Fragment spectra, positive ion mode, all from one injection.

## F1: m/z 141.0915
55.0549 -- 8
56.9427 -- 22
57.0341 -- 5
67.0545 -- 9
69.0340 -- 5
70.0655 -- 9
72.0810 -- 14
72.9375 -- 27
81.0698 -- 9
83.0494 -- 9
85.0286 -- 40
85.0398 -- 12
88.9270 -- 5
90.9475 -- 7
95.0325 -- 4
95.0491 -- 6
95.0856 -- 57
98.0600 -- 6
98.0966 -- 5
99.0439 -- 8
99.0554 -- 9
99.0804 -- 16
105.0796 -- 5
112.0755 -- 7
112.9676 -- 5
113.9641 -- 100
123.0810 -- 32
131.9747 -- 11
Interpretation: Neutral losses: C2H2O to 99.0804, CH2O2 to 95.0856, C4H8 to 85.0286. Peaks explained: 95.0856 C7H11+, 85.0286 C4H5O2+. C8H13O2+; most likely C8H12O2 as [M+H]+. No structure assigned. Observed at 157 s.

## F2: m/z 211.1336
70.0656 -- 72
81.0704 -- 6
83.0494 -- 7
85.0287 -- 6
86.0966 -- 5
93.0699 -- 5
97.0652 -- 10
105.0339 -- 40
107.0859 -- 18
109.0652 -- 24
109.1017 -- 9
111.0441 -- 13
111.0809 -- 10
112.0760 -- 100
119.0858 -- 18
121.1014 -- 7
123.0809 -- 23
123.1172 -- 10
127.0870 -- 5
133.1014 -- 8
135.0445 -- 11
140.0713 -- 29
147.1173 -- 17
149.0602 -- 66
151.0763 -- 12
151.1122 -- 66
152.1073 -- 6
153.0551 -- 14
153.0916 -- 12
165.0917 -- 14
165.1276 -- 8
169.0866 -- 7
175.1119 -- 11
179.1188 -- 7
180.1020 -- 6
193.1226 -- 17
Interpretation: Neutral losses: H2O to 193.1226, C2H6O to 165.0917, C2H4O2 to 151.1122, CH2O2 + H2O to 147.1173. Fragments with one fitting formula: 165.0917 C10H13O2+, 153.0551 C8H9O3+, 151.1122 C10H15O+, 147.1173 C11H15+, 140.0713 C7H10NO2+, 119.0858 C9H11+, 109.0652 C7H9O+, 107.0859 C8H11+. Observed at 158 s.

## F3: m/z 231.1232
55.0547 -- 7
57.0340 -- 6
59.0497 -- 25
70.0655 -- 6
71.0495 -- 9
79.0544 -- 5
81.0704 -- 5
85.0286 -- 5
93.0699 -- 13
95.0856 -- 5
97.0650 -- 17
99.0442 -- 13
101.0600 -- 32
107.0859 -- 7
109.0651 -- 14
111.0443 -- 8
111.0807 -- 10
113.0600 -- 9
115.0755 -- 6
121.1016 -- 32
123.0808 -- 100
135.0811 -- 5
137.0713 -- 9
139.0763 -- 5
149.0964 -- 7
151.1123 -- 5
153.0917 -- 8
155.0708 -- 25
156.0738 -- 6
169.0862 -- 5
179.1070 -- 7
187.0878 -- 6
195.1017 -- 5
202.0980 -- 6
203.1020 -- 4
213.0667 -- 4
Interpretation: Fragments: 155.0708 C8H11O3+, 121.1016 C9H13+, 101.0600 C5H9O2+. C11H19O5+; most likely C11H18O5 as [M+H]+. No structure assigned. (p = 0.74). Observed at 159 s.

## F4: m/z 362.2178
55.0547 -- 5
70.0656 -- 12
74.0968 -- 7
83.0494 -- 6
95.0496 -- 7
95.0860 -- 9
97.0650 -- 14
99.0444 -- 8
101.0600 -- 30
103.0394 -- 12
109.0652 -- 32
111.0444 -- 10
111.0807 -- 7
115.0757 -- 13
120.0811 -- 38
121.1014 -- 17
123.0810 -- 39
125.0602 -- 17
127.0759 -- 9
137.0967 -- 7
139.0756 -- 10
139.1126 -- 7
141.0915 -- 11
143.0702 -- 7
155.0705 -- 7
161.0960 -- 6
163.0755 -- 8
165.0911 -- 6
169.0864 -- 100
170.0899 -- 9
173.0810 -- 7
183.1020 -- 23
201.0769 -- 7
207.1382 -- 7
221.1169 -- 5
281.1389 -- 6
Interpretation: Fragment formulas: 183.1020 C10H15O3+, 169.0864 C9H13O3+, 109.0652 C7H9O+, 101.0600 C5H9O2+. Best ion formula, uncertain: C17H32NO7+. (p = 0.80). Observed at 160 s.

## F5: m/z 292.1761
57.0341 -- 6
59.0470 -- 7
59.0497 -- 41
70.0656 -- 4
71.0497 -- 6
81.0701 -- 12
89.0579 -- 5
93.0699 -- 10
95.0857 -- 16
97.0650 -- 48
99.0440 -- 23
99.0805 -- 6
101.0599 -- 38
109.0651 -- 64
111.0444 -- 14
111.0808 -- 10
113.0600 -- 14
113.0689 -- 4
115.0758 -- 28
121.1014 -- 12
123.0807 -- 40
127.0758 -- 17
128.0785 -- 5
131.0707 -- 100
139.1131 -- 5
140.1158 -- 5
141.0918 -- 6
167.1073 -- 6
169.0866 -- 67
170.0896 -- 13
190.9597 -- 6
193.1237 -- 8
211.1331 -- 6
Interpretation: Main product ions: 131.0707 C6H11O3+, 109.0651 C7H9O+, 97.0650 C6H9O+. C13H26NO6+; most likely C13H22O6 as [M+NH4]+. No structure assigned. (p = 0.79). Observed at 160 s.

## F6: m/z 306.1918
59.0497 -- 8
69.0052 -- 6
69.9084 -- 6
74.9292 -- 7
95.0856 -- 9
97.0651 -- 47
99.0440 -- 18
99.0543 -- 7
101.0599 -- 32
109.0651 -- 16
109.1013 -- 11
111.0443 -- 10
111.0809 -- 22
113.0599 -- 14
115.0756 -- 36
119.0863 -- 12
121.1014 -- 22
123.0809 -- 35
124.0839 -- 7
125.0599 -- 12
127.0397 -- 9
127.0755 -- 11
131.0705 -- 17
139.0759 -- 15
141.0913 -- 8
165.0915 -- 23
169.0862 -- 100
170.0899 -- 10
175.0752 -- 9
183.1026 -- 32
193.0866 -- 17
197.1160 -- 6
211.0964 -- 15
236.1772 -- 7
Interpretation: Composition C14H28NO6+; not identified further. This ion alone may not settle the call. (p = 0.93). Observed at 160 s.

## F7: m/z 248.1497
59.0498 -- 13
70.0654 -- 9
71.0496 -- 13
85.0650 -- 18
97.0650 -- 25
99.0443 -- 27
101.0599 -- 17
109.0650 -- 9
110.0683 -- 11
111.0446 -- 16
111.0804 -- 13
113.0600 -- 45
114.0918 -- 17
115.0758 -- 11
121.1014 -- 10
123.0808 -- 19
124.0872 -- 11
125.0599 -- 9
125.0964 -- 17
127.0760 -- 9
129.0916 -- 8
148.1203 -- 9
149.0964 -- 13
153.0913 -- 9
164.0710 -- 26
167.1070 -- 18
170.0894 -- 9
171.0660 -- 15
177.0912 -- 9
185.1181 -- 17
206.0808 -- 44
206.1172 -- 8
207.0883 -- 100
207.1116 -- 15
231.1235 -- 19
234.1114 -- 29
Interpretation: Neutral losses: NH3 to 231.1235. Main product ions: 164.0710 C9H10NO2+, 113.0600 C6H9O2+, 99.0443 C5H7O2+. Best ion formula, uncertain: C11H22NO5+. (p = 0.84). Observed at 160 s.

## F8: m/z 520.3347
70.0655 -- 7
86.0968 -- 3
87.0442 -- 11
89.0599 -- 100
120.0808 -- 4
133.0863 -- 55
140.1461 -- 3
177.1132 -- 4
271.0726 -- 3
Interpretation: Main product ions: 133.0863 C6H13O3+, 89.0599 C4H9O2+. Likely undecaethylene glycol, OCCOCCOCCOCCOCCOCCOCCOCCOCCOCCOCCO (C22H46O12, [M+NH4]+). Class: Organooxygen compounds. (p = 0.78). Observed at 161 s.
Chance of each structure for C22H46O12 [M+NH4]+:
- undecaethylene glycol, OCCOCCOCCOCCOCCOCCOCCOCCOCCOCCOCCO, p=0.78
- not listed, p=0.22

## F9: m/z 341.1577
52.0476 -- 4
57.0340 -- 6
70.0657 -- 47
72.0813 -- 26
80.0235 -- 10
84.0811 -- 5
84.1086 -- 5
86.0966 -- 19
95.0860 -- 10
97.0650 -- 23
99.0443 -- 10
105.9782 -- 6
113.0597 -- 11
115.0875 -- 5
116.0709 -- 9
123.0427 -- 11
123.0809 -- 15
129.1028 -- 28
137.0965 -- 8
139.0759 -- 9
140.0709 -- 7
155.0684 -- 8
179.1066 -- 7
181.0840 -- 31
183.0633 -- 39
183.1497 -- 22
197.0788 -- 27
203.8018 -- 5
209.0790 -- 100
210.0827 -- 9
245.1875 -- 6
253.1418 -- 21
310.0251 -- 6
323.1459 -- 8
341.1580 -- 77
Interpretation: Candidate ion formulas, none certain: C13H21N6O5+, score 0.75. Top candidate: [M+H]+ of C13H20N6O5. Under C13H21N6O5+: fragments: 209.0790 C7H9N6O2+, 197.0788 C6H9N6O2+, 181.0840 C6H9N6O+, 129.1028 C6H13N2O+, 72.0813 C4H10N+, 70.0657 C4H8N+. Observed at 163 s.

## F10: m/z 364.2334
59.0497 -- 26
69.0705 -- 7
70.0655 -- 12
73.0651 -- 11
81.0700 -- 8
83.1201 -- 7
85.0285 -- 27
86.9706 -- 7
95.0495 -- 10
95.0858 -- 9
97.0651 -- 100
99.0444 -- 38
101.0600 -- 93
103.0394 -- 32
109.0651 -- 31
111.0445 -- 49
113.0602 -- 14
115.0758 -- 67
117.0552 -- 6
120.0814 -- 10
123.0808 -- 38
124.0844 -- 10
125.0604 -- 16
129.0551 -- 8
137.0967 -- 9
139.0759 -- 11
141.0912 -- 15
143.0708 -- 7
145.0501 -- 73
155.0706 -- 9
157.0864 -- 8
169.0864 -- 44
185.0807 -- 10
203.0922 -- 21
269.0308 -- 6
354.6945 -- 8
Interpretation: Fragment formulas: 101.0600 C5H9O2+, 97.0651 C6H9O+. C17H34NO7+; most likely C17H30O7 as [M+NH4]+. No structure assigned. (p = 0.87). Observed at 167 s.

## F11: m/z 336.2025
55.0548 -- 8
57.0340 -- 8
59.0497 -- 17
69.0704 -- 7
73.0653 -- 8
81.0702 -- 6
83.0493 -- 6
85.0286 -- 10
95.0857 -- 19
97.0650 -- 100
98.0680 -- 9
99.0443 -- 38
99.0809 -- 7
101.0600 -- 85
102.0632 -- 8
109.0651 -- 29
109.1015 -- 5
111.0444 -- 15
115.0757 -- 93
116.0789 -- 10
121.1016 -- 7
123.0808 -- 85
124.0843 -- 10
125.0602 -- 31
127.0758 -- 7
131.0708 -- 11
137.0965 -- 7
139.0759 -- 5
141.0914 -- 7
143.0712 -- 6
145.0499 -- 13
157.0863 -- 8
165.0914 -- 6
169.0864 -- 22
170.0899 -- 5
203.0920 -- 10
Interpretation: C15H30NO7+; most likely C15H26O7 as [M+NH4]+. No structure assigned. (p = 0.89). Observed at 172 s.

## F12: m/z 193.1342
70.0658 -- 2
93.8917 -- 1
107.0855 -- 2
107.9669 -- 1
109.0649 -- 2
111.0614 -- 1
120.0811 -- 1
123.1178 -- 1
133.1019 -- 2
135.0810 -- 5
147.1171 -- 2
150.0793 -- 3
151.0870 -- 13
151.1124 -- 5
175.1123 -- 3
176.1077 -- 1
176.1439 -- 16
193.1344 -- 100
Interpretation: Neutral losses: C3H6 to 151.0870. Best ion formula, uncertain: C11H17N2O+. (p = 0.67). Observed at 179 s.
Chance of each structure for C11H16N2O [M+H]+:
- Le-pyrrolopyrazine B, CC(C)Cc1ncc2n(c1=O)CCC2, p=0.13
- not listed, p=0.87

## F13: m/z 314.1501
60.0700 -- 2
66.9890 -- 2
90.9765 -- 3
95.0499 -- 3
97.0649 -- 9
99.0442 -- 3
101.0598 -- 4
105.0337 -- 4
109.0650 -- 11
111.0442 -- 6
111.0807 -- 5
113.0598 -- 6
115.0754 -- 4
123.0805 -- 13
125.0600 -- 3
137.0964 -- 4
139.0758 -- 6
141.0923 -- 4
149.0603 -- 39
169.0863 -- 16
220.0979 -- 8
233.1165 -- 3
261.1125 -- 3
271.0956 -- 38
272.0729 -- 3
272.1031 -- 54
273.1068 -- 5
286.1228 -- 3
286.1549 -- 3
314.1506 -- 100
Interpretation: Neutral losses: C3H6 to 272.1031. Candidate ion formulas, none certain: C17H20N3O3+, score 0.87. Top candidate: [M+H]+ of C17H19N3O3. Under C17H20N3O3+: assigned ions: 272.1031 C14H14N3O3+, 220.0979 C12H14NO3+, 169.0863 C9H13O3+, 149.0603 C9H9O2+, 109.0650 C7H9O+, 97.0649 C6H9O+. Observed at 180 s.

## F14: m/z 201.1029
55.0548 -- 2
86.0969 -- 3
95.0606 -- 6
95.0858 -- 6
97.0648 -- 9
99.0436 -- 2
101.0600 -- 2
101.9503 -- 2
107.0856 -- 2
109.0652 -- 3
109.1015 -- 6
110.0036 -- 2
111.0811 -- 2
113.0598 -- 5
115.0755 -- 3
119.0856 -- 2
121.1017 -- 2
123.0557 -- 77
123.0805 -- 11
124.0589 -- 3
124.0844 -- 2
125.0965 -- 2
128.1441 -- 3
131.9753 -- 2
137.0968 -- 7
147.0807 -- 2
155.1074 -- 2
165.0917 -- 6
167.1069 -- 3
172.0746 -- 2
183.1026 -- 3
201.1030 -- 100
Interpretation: Neutral losses: C6H6 to 123.0557. Peaks explained: 123.0557 C6H7N2O+, 97.0648 C6H9O+, 95.0606 C5H7N2+. C12H13N2O+; most likely C12H12N2O as [M+H]+. No structure assigned. (p = 0.83). Observed at 184 s.

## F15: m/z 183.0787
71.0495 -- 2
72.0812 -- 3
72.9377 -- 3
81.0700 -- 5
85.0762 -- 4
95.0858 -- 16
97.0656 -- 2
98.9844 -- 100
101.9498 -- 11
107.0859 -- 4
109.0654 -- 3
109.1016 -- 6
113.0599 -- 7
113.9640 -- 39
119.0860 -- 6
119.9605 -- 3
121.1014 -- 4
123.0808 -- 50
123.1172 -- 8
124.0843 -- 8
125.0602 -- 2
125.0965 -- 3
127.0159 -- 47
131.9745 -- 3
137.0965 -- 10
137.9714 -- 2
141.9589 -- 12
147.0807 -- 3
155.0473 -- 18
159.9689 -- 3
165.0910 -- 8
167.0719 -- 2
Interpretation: Neutral losses: C2H4 to 155.0473, C4H8 to 127.0159. Main product ions: 155.0473 C4H12O4P+, 127.0159 C2H8O4P+, 98.9844 H4O4P+, 81.0700 C6H9+. [M+H]+ of C6H15O4P; a weak lead is Triethyl phosphate, CCOP(=O)(OCC)OCC or something close to it. (p = 0.66). Observed at 185 s.
Chance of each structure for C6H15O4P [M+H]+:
- Triethyl phosphate, CCOP(=O)(OCC)OCC, p=0.18
- not listed, p=0.82

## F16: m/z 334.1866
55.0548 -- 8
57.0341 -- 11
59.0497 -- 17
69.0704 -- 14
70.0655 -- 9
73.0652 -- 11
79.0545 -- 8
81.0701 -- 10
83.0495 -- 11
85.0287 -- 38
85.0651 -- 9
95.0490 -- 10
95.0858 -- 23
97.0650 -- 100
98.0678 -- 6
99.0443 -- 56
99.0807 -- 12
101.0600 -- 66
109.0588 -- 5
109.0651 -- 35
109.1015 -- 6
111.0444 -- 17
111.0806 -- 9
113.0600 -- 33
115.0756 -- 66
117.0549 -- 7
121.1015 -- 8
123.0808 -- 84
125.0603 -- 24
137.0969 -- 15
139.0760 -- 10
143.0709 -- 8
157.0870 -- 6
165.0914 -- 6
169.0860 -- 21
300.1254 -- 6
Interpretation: Assigned ions: 115.0756 C6H11O2+, 101.0600 C5H9O2+, 99.0443 C5H7O2+, 97.0650 C6H9O+. C15H28NO7+; most likely C15H24O7 as [M+NH4]+. No structure assigned. (p = 0.90). Observed at 186 s.

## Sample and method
Sample origin: Homo sapiens
Mass spectrometer: Q Exactive
Sample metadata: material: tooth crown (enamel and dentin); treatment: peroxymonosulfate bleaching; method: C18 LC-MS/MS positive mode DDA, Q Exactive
Study: phase 3 300 human teeth samples
